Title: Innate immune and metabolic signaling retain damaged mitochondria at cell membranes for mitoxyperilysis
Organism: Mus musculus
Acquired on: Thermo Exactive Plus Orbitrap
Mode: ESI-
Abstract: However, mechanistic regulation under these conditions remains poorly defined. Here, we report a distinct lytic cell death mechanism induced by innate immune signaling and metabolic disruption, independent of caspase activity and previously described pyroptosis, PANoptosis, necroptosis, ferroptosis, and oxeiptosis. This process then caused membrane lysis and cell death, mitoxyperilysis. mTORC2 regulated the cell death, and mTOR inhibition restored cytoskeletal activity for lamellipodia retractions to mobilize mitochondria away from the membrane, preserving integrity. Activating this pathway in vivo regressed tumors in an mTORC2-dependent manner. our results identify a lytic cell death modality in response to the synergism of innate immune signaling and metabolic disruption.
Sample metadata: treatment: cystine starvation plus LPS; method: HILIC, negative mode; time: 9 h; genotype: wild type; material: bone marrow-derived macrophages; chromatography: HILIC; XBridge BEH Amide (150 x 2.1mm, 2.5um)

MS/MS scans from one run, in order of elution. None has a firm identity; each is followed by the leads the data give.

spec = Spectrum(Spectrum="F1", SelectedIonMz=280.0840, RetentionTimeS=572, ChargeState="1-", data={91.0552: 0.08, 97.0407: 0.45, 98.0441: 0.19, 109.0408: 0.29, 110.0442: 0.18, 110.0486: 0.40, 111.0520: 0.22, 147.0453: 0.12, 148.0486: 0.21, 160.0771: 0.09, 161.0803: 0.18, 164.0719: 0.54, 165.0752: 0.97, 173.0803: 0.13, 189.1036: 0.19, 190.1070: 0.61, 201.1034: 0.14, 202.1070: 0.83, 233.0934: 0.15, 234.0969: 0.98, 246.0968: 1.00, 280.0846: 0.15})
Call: Neutral losses: H2S to 246.0968. Ion formula C13H15N2O3S-; adduct and structure open. The selected precursor is its M+1 isotope peak.

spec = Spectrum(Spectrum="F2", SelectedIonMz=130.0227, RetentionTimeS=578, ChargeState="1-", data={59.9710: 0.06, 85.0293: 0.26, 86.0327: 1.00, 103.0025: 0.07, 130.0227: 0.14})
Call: Neutral losses: CO2 to 86.0327. Ion formula C5H5O4-; adduct and structure open. The selected precursor is its M+1 isotope peak.

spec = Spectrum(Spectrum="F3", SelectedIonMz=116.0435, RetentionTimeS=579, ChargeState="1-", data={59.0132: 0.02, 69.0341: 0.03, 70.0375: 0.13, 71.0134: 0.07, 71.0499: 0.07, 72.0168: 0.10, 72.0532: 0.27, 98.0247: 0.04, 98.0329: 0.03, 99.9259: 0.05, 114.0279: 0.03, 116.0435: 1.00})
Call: Neutral losses: H2O to 98.0329, CO2 to 72.0532, CH2O2 to 70.0375. Ion formula C5H7O3-; adduct and structure open. The selected precursor is its M+1 isotope peak.

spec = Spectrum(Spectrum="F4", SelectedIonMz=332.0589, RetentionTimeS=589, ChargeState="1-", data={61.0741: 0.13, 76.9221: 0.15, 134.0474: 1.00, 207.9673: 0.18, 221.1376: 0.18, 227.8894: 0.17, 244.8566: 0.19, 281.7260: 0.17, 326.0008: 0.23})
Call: Tentatively 5'-methylthioadenosine, CSCC1OC(n2cnc3c(N)ncnc32)C(O)C1O (C11H15N5O3S, [M+Cl]-). Much of the strong signal is not assigned to this ion.

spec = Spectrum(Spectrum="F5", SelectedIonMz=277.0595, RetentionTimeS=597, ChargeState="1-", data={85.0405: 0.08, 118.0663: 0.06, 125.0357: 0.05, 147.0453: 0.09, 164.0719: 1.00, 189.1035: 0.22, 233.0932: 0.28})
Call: Likely Thymidine, Cc1cn(C2CC(O)C(CO)O2)c(=O)[nH]c1=O (C10H14N2O5, [M+Cl]-).
Ranked candidates for C10H14N2O5 [M+Cl]-: Thymidine, Cc1cn(C2CC(O)C(CO)O2)c(=O)[nH]c1=O, p=89%; something else, p=11%

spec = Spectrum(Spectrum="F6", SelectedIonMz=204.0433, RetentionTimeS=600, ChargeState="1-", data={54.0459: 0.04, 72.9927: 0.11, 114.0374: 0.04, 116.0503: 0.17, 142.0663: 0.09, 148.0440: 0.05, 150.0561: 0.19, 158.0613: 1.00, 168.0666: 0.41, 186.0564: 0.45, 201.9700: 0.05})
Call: Neutral losses: HCl to 168.0666. Ion formula C8H11ClNO3-; adduct and structure open. This ion alone may not settle the call.

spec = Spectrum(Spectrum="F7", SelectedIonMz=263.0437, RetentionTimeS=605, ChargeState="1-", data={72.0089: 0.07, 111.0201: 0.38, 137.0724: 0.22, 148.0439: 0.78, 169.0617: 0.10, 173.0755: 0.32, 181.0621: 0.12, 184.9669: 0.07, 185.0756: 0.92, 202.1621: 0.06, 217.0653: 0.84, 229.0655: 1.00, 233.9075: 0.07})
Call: By mass alone: 169.0617 C7H9N2O3-, 137.0724 C7H9N2O-, 111.0201 C4H3N2O2-, 72.0089 C2H2NO2-.

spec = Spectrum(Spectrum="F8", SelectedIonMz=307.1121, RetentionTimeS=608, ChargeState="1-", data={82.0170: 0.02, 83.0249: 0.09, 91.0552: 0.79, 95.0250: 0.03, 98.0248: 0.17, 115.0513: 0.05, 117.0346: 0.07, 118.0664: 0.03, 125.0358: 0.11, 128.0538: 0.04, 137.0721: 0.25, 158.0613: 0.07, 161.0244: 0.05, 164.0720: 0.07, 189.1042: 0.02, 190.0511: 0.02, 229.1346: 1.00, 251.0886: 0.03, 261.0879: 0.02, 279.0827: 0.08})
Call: Tentatively benzylpenilloic acid, CC1(C)SC(CNC(=O)Cc2ccccc2)NC1C(=O)O (C15H20N2O3S, [M-H]-).
Ranked candidates for C15H20N2O3S [M-H]-: benzylpenilloic acid, CC1(C)SC(CNC(=O)Cc2ccccc2)NC1C(=O)O, p=55%; CC1(C)CNC(C(NC(=O)Cc2ccccc2)C(=O)O)S1, p=3%; something else, p=42%

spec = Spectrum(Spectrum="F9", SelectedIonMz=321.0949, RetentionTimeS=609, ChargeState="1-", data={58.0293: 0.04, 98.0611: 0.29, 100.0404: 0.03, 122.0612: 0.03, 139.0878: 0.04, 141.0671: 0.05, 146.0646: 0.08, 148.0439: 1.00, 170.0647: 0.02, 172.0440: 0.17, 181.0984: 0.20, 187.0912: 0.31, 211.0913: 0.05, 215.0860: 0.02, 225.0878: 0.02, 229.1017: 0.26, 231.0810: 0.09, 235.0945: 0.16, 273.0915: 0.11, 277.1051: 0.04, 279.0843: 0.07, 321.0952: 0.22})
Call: Neutral losses: CH4S to 273.0915, C3H2O3 to 235.0945. Assigned ions: 187.0912 C8H15N2OS-, 148.0439 C5H10NO2S-. Likely CSCCC(NC(=O)C(CCSC)NC(C)=O)C(=O)O or a close isomer (C12H22N2O4S2, [M-H]-).
Ranked candidates for C12H22N2O4S2 [M-H]-: CSCCC(NC(=O)C(CCSC)NC(C)=O)C(=O)O, p=76%; something else, p=24%

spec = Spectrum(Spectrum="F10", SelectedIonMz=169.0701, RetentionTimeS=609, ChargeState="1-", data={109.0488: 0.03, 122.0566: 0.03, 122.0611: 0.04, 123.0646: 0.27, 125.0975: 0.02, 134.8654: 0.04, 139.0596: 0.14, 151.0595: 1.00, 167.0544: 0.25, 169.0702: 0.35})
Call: Neutral losses: H2O to 151.0595, CH2O to 139.0596, CH2O2 to 123.0646. Ion formula C8H10NO3-; adduct and structure open. The selected precursor is its M+1 isotope peak.

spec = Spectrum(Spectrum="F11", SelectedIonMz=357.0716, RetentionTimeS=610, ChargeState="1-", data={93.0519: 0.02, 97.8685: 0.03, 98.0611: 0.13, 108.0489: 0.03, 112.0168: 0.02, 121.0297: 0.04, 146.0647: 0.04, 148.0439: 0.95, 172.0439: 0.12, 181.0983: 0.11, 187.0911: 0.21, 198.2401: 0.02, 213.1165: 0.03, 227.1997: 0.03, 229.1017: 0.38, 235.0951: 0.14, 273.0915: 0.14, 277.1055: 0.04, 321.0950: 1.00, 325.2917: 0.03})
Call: Neutral losses: HCl to 321.0950. Likely CSCCC(NC(=O)C(CCSC)NC(C)=O)C(=O)O or a close isomer (C12H22N2O4S2, [M+Cl]-).
Ranked candidates for C12H22N2O4S2 [M+Cl]-: CSCCC(NC(=O)C(CCSC)NC(C)=O)C(=O)O, p=72%; something else, p=28%

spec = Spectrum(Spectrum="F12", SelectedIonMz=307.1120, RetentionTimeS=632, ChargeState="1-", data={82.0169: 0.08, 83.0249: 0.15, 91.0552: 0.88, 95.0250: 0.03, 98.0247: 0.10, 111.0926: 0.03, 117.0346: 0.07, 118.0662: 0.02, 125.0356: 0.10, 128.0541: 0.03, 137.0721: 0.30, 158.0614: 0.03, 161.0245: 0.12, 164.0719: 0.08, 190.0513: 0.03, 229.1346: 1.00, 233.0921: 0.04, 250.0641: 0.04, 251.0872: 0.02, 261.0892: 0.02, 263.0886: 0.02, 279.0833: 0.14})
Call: Peaks explained: 229.1346 C14H17N2O-, 137.0721 C7H9N2O-, 91.0552 C7H7-, 83.0249 C3H3N2O-. Tentatively benzylpenilloic acid, CC1(C)SC(CNC(=O)Cc2ccccc2)NC1C(=O)O (C15H20N2O3S, [M-H]-). Class: Carboxylic acids and derivatives.
Ranked candidates for C15H20N2O3S [M-H]-: benzylpenilloic acid, CC1(C)SC(CNC(=O)Cc2ccccc2)NC1C(=O)O, p=55%; CC1(C)CNC(C(NC(=O)Cc2ccccc2)C(=O)O)S1, p=3%; something else, p=42%

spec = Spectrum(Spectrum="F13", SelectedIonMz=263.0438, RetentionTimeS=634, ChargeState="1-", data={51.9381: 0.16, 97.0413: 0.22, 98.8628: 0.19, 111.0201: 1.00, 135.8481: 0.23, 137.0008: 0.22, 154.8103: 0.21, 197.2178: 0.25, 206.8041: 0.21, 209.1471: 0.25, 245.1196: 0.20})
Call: Ion formula probably C9H12ClN2O5-. A better scan would help confirm this. Much of the strong signal is not assigned to this ion.

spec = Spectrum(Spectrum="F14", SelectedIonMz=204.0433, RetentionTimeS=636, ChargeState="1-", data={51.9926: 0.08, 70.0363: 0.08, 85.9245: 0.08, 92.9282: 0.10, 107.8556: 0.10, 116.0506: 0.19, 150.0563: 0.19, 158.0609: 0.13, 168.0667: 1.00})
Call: Neutral losses: HCl to 168.0667. Likely formula C8H11NO3 ([M+Cl]-, ion C8H11ClNO3-).
Ranked candidates for C8H11NO3 [M+Cl]-: Norepinephrine, NCC(O)c1ccc(O)c(O)c1, p=30%; pyridoxine, Cc1ncc(CO)c(CO)c1O, p=13%; 4-[1-hydroxy-2-(hydroxyamino)ethyl]phenol, ONCC(O)c1ccc(O)cc1, p=7%; something else, p=50%

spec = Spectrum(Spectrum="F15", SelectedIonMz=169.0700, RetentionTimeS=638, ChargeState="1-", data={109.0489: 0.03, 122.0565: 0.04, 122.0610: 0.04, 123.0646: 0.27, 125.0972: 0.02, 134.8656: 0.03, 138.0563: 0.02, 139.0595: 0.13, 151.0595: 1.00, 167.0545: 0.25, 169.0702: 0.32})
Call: Neutral losses: H2O to 151.0595, CH2O to 139.0595, CH2O2 to 123.0646. Ion formula C8H10NO3-; adduct and structure open. The selected precursor is its M+1 isotope peak.
